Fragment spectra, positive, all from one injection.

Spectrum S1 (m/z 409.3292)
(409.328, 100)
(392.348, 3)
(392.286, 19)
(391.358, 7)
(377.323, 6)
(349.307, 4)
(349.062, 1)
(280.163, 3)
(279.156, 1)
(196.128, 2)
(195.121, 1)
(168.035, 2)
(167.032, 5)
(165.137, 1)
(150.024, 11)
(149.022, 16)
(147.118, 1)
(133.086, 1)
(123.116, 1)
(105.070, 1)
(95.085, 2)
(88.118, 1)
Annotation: Losses from the precursor: C2H4O2 to 349.307. Low-mass fragments fit 123.116 C9H15+, 105.070 C8H9+, 95.085 C7H11+. Retention 4.1 min.

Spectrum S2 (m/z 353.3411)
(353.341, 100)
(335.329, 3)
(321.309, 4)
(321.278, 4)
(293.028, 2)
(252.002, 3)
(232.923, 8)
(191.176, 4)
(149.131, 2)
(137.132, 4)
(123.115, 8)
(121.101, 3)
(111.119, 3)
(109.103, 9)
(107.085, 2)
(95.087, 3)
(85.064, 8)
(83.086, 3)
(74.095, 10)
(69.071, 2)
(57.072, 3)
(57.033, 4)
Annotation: Ion formula C23H45O2+; adduct and structure open. Retention 4.2 min.

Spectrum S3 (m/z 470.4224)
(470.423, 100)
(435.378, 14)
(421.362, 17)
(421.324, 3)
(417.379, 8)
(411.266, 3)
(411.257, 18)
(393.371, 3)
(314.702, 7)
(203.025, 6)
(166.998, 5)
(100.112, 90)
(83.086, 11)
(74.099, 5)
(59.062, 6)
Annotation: Low-mass fragments fit 100.112 C6H14N+. Formula candidates: C28H56NO4+, score 0.15. Retention 4.2 min.

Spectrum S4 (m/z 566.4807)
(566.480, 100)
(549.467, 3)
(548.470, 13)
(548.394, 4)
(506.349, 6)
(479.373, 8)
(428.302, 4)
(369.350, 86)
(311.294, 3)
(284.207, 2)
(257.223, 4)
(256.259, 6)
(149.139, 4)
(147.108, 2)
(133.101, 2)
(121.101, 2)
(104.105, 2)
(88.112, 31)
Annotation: Losses from the precursor: H2O to 548.470. Low-mass fragments fit 88.112 C5H14N+. Retention 4.2 min.

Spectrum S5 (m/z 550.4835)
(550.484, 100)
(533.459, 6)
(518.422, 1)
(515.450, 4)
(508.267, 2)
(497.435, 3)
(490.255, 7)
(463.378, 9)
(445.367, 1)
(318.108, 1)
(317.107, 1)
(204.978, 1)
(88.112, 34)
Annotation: Formula candidates: C34H64NO4+, score 0.74. If C34H64NO4+: peaks explained: 497.435 C34H57O2+, 463.378 C29H51O4+. Retention 4.3 min.

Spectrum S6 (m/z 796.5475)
(796.546, 100) [C44H79NO9P+ (precursor)]
(778.538, 2) [C44H77NO8P+ (loss of H2O)]
(737.473, 19) [C41H70O9P+ (loss of C3H9N)]
(613.479, 15)
(184.072, 4) [C5H15NO4P+]
Annotation: Tentative composition C44H79NO9P+. This scan alone may not settle the call. Retention 4.4 min.

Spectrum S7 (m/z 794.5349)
(794.528, 100) [C42H78NNaO9P+ (precursor)]
(776.569, 1)
(735.455, 29) [C39H69NaO9P+ (loss of C3H9N)]
(735.399, 1)
(611.464, 23)
(184.071, 2)
Annotation: Likely the lipid PC 34:3;O (C42H78NO9P, [M+Na]+). Retention 4.6 min.

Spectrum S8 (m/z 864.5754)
(864.573, 100) [C46H84NNaO10P+ (precursor)]
(846.565, 3) [C46H82NNaO9P+ (loss of H2O)]
(846.513, 1)
(805.496, 14) [C43H75NaO10P+ (loss of C3H9N)]
(804.258, 2)
(802.881, 1)
(681.509, 10)
(643.285, 1)
(621.313, 1) [C31H51NaO9P+]
(509.174, 1)
(226.181, 1)
(184.071, 3)
Annotation: Tentative composition C46H84NNaO10P+. Retention 4.7 min.

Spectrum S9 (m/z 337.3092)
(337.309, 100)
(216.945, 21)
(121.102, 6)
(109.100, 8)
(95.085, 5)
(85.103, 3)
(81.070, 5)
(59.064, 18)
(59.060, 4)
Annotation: Low-mass fragments fit 109.100 C8H13+, 95.085 C7H11+, 81.070 C6H9+, 59.060 C2H7N2+. Retention 4.7 min.

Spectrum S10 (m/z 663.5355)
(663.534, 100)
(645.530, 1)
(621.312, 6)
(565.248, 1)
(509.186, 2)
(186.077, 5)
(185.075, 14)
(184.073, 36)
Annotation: Lipid SM 31:1;O2 (C36H73N2O6P, [M+H]+); chains and positions are not fixed. The selected precursor is its M+2 isotope peak. Retention 4.8 min.

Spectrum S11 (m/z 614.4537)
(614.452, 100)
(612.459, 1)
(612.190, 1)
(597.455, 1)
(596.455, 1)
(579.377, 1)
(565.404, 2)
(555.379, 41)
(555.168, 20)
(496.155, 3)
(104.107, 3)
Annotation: Losses from the precursor: C3H9N to 555.379. Low-mass fragments fit 104.107 C5H14NO+. Retention 4.9 min.

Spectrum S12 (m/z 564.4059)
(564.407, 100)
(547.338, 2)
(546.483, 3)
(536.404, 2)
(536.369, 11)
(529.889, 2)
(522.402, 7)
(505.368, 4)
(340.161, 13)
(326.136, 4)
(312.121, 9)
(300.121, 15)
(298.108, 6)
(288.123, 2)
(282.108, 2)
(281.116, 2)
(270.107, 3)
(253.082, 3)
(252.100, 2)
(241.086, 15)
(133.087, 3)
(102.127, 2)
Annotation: Low-mass fragments fit 102.127 C6H16N+. Retention 5.0 min.

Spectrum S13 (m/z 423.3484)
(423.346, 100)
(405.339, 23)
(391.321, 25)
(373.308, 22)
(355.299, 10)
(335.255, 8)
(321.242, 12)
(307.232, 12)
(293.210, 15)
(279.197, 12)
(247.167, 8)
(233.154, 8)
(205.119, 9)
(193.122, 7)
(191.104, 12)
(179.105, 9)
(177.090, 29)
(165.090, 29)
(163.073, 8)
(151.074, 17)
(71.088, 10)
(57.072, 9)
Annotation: Losses from the precursor: CH4O to 391.321. Formula candidates: C26H47O4+, score 0.92. If C26H47O4+: assigned ions: 391.321 C25H43O3+, 373.308 C25H41O2+, 355.299 C25H39O+, 335.255 C21H35O3+, 321.242 C20H33O3+, 293.210 C18H29O3+, 193.122 C12H17O2+, 179.105 C11H15O2+, 177.090 C11H13O2+, 165.090 C10H13O2+. Retention 5.0 min.

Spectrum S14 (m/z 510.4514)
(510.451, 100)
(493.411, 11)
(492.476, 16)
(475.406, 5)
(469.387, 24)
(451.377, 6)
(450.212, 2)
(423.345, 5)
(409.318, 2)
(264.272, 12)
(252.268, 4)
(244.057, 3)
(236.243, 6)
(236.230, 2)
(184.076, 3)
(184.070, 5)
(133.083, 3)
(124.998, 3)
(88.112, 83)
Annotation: Low-mass fragments fit 88.112 C5H14N+. Formula candidates: C31H60NO4+, score 0.24. Retention 5.0 min.

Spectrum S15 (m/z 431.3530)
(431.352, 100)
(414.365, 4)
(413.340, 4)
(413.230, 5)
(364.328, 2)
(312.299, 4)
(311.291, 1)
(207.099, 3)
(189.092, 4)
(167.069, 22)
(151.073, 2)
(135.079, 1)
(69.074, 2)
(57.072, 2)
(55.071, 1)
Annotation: Losses from the precursor: H2O to 413.340. Formula candidates: C28H47O3+, score 0.71. If C28H47O3+: fragment formulas: 413.340 C28H45O2+, 167.069 C9H11O3+. Retention 5.1 min.

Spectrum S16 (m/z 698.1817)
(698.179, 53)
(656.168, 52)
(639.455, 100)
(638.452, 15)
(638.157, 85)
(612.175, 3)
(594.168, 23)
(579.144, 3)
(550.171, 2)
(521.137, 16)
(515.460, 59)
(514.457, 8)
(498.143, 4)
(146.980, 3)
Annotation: Losses from the precursor: C2H2O to 656.168, C2H4O2 to 638.157. Retention 5.1 min.

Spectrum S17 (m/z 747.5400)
(747.542, 100) [C41H77N2NaO6P+ (precursor)]
(729.468, 1)
(717.508, 1)
(715.494, 3)
(697.520, 2) [C37H75N2NaO6P+ (loss of C4H2)]
(688.469, 29) [C38H68NNaO6P+ (loss of C3H9N)]
(687.478, 2) [C38H69N2NaO5P+ (loss of C3H8O)]
(676.565, 1)
(638.448, 1) [C34H66NNaO6P+]
(616.175, 4)
(564.478, 18) [C38H62NO2+]
(185.076, 1)
(184.072, 2)
Annotation: Ion C41H77N2NaO6P+, likely [M+Na]+ of C41H77N2O6P; structure open. Retention 5.1 min.

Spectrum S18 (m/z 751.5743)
(751.572, 100) [C43H80N2O6P+ (precursor)]
(724.547, 4)
(723.538, 14) [C41H76N2O6P+ (loss of C2H4)]
(692.430, 7)
(664.469, 55) [C38H67NO6P+ (loss of C5H13N)]
(568.491, 3)
(568.452, 8)
(567.443, 3)
(546.467, 2)
(540.477, 95) [C36H62NO2+]
(518.489, 3)
(500.482, 9) [C34H62NO+]
(184.073, 41) [C5H15NO4P+]
(146.983, 5) [C4H4O4P+]
Annotation: Tentative composition C43H80N2O6P+. Retention 5.4 min.

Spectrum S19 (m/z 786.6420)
(786.648, 100)
(768.554, 8)
(723.544, 3)
(715.575, 4) [C45H80O4P+ (loss of H9NO3)]
(664.465, 2)
(645.488, 6)
(601.518, 30)
(600.507, 6) [C35H71NO4P+]
(198.088, 4) [C6H17NO4P+]
(185.075, 3)
(184.072, 69) [C5H15NO4P+]
(86.097, 9) [C5H12N+]
Annotation: Tentative composition C45H89NO7P+. Retention 5.4 min.

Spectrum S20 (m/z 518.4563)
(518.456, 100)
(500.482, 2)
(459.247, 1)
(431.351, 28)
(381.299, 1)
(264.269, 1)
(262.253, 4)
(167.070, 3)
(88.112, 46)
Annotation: Formula candidates: C33H60NO3+, score 0.77. If right, neutral C33H59NO3, [M+H]+. If C33H60NO3+: peaks explained: 431.351 C28H47O3+, 262.253 C18H32N+, 167.070 C9H11O3+, 88.112 C5H14N+. Retention 5.5 min.

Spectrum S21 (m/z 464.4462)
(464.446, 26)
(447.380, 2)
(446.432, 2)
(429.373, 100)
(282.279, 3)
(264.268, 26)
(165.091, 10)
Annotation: Ion formula C30H58NO2+; adduct and structure open. This scan alone may not settle the call. Some main peaks are unassigned, so the spectrum may be mixed. Retention 5.5 min.

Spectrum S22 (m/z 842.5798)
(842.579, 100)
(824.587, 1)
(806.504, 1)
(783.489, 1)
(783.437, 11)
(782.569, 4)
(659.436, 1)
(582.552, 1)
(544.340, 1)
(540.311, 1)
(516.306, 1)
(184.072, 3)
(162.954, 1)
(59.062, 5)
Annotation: Tentative composition C50H76N5O6+. This ion alone may not settle the call. Retention 5.7 min.

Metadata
Source: Homo sapiens
Preparation in this study: Serum lipid extraction.
Material: serum
Clinical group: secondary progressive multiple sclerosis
Method: LC-QTOF positive mode
Project: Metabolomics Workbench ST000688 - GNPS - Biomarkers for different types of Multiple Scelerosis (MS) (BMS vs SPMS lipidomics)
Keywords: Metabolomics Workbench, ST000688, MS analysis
